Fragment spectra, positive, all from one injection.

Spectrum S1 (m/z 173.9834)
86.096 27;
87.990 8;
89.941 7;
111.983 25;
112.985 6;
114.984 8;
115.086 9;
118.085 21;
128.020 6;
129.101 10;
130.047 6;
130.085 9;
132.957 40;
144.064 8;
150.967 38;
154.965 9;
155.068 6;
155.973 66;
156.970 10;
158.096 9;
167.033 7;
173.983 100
Ion formula probably C3H3ClFN3NaO+. A better scan would help confirm this. RT 1.0 min.

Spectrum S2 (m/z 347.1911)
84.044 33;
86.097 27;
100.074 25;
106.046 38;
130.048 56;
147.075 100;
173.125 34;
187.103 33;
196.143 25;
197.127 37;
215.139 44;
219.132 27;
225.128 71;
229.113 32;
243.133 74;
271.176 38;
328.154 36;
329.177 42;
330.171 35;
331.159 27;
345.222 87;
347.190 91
Ion formula probably C14H27N4O6+. Confidence 0.65. RT 1.0 min.
Candidates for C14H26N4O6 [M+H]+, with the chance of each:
- 0.04 CC(C)CC(N)C(=O)NC(CCC(N)=O)C(=O)NCOCC(=O)O
- 0.04 Leu-Ser-Gln, CC(C)CC(N)C(=O)NC(CO)C(=O)NC(CCC(N)=O)C(=O)O
- 0.03 CC(C)CC(NC(=O)CCC(N)C(=O)O)C(=O)NC(CN)C(=O)O
- 0.89 none of these
Assigned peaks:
- 84.044 = C4H6NO+
- 86.097 = C5H12N+
- 147.075 = C5H11N2O3+
- 196.143 = C10H18N3O+
- 197.127 = C10H17N2O2+
- 215.139 = C10H19N2O3+
- 219.132 = C9H19N2O4+
- 229.113 = C5H17N4O6+
- 243.133 = C11H19N2O4+
- 271.176 = C12H23N4O3+
- 331.159 = C13H23N4O6+
- 347.190 = C14H27N4O6+ precursor

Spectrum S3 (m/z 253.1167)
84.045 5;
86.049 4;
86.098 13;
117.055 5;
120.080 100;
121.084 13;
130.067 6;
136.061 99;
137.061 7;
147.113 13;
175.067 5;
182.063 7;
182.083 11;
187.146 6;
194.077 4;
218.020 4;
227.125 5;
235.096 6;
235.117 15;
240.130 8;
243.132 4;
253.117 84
Likely formula C12H16N2O4 ([M+H]+, ion C12H17N2O4+). A better scan would help confirm this. Confidence 0.73. RT 1.0 min.
Assigned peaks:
- 84.045 = C4H6NO+
- 117.055 = C5H9O3+
- 120.080 = C8H10N+
- 136.061 = C4H10NO4+
- 182.083 = C12H10N2+•
- 253.117 = C12H17N2O4+ precursor

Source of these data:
Sample origin: Mus musculus
Acquired on: maXis
Preparation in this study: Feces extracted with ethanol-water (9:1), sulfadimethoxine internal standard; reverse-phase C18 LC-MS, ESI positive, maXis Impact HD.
Material: feces
Health: NASH, obesity, HCC
Extract: ethanol-water (9:1)
Time: 11 months
Treatment: high-fat diet
Antibiotics: none
Strain: C57Bl/6
Method: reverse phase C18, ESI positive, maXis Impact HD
Genotype: wild type
Dataset: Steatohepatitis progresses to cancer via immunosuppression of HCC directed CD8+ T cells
